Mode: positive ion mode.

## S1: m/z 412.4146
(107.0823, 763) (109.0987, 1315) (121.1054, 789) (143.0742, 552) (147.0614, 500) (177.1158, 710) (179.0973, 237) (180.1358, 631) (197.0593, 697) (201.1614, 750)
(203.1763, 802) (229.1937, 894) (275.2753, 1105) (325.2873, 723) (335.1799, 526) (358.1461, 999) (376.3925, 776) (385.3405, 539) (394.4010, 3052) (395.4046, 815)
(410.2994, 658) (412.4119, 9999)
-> Best ion formula, uncertain: C26H54NO2+. Elutes at 8.0 min.

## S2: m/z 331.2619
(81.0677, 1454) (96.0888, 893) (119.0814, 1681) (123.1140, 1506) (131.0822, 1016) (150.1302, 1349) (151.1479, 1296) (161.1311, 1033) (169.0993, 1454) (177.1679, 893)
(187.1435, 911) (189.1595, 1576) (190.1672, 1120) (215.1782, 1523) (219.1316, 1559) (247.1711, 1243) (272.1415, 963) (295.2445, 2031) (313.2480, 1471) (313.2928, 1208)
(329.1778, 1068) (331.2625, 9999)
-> The ion is C22H35O2+. Elutes at 8.2 min.

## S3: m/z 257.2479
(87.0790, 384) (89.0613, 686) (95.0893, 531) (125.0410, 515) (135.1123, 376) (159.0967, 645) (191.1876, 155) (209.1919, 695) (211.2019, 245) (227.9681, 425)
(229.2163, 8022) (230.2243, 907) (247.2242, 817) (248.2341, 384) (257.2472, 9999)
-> [M+H]+ of C16H32O2; a weak lead is Ethyl myristate, CCCCCCCCCCCCCC(=O)OCC or something close to it. Likely class: Fatty Acyls. Elutes at 8.3 min.
Peak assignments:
87.0790: C5H11O+
229.2163: C14H29O2+
257.2472: precursor
Ranked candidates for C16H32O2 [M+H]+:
Ethyl myristate, CCCCCCCCCCCCCC(=O)OCC: 0.68
something else: 0.32

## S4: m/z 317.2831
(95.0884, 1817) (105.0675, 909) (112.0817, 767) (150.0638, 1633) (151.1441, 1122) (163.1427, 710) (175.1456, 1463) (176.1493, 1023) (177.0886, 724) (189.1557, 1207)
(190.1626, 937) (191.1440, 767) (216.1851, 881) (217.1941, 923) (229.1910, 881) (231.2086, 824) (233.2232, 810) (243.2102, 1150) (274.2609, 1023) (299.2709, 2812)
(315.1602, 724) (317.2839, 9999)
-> The ion is C22H37O+. Elutes at 8.3 min.

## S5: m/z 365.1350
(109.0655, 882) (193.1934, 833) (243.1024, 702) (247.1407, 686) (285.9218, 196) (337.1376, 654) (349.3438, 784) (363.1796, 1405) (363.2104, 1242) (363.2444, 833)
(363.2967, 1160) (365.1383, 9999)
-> Best ion formula, uncertain: C20H22NaO5+. A better scan would help confirm this. Elutes at 8.3 min.

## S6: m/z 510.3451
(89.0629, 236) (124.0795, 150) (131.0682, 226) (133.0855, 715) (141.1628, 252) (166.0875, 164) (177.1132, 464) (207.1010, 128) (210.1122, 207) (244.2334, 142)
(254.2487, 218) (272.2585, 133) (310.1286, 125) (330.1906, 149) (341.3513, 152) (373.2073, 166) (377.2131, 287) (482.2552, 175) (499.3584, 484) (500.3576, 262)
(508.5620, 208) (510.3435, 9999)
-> Best ion formula, uncertain: C28H48NO7+. The call may need more than this one scan. Elutes at 8.3 min.

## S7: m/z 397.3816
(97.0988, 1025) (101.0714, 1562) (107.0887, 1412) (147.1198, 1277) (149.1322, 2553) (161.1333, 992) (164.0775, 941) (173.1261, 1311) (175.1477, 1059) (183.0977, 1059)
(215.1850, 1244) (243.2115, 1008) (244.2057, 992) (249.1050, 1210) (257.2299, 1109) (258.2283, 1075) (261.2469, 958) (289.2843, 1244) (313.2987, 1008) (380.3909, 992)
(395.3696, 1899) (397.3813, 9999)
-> Best ion formula, uncertain: C29H49+. Elutes at 8.3 min.

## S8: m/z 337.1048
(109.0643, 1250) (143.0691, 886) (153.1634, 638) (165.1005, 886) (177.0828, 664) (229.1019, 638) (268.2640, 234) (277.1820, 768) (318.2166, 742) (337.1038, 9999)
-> Best ion formula, uncertain: C18H18NaO5+. A better scan would help confirm this. Elutes at 8.4 min.

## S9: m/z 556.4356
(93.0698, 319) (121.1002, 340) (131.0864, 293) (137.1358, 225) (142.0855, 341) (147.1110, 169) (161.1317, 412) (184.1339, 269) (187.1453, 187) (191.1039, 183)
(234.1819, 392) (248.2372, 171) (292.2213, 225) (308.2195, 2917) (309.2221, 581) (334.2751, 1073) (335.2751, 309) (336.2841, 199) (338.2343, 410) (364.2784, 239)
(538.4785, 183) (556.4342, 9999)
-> By mass alone: 131.0864 C10H11+, 93.0698 C7H9+. Elutes at 8.4 min.

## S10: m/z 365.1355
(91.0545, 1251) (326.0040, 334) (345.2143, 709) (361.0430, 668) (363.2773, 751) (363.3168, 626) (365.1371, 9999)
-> Best ion formula, uncertain: C20H22NaO5+. A better scan would help confirm this. Elutes at 8.4 min.

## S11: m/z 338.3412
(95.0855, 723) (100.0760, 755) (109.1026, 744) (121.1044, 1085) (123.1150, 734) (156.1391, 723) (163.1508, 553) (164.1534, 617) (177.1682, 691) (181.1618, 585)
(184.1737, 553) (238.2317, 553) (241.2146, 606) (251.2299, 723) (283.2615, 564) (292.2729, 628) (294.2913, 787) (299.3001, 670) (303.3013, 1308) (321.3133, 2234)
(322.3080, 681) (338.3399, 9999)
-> Likely the lipid FA 22:1 amide (C22H43NO, [M+H]+). Elutes at 8.5 min.

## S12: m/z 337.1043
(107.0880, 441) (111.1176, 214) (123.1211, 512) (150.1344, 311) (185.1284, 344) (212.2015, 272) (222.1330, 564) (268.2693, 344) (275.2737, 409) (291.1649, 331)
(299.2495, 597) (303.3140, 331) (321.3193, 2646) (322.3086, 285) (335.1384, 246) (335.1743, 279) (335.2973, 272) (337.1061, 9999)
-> Best ion formula, uncertain: C18H18NaO5+. A better scan would help confirm this. Elutes at 8.5 min.

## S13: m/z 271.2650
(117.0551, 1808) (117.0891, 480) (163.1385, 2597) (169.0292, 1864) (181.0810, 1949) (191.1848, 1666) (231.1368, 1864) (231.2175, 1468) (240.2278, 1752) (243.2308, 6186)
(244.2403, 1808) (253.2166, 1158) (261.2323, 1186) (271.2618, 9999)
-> Best ion formula, uncertain: C17H35O2+. A better scan would help confirm this. Elutes at 8.5 min.

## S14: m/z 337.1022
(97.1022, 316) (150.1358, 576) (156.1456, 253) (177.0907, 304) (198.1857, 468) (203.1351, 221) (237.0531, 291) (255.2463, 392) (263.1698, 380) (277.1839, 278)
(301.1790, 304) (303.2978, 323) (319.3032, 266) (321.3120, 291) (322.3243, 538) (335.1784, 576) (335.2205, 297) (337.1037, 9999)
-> Best ion formula, uncertain: C18H18NaO5+. A better scan would help confirm this. Elutes at 8.5 min.

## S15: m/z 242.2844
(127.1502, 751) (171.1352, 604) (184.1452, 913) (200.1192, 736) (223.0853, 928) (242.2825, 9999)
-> Best ion formula, uncertain: C16H36N+. Elutes at 8.5 min.

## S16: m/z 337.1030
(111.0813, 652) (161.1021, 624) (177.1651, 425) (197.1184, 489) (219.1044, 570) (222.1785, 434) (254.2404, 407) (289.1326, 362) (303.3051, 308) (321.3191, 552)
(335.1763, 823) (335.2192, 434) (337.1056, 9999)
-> Best ion formula, uncertain: C18H18NaO5+. A better scan would help confirm this. Elutes at 8.5 min.

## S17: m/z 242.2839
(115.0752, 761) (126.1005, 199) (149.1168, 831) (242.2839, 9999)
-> The ion is C16H36N+. Elutes at 8.5 min.

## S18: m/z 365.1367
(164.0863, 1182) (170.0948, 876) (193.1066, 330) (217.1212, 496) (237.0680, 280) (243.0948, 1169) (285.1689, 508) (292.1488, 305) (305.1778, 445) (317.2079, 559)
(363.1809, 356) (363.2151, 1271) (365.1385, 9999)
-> Best ion formula, uncertain: C20H22NaO5+. Another ion of the same compound would help confirm this. Elutes at 8.5 min.

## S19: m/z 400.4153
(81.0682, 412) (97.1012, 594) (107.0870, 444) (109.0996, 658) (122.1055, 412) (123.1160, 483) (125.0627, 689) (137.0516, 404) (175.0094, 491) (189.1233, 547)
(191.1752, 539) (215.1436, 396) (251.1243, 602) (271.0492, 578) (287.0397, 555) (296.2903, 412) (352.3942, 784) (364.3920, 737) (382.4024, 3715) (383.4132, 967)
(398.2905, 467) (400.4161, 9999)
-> Best ion formula, uncertain: C25H54NO2+. Elutes at 8.5 min.

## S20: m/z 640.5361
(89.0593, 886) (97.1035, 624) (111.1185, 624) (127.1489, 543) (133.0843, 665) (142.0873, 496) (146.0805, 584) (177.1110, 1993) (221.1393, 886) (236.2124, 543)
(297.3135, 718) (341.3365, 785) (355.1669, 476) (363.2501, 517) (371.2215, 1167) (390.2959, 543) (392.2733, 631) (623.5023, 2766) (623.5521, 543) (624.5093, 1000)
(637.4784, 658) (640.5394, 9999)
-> Best ion formula, uncertain: C34H74NO9+. Elutes at 8.5 min.

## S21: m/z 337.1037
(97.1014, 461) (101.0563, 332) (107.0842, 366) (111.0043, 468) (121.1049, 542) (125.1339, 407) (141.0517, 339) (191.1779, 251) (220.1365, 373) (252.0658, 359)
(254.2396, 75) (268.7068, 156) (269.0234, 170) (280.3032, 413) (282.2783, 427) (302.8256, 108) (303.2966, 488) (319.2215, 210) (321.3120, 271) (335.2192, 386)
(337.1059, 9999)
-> Best ion formula, uncertain: C18H18NaO5+. A better scan would help confirm this. Elutes at 8.6 min.

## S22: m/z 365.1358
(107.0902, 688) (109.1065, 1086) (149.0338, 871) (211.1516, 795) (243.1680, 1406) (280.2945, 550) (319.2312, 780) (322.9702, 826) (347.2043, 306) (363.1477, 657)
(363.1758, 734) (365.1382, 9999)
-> Best ion formula, uncertain: C20H22NaO5+. Another ion of the same compound would help confirm this. Elutes at 8.6 min.

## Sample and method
Sample origin: Homo sapiens
MS platform: maXis
Preparation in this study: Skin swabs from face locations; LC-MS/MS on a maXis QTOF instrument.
Sample metadata: treatment: Colgate facial cleanser; material: facial skin swab; time: day 1, 8 hours after first use
Title: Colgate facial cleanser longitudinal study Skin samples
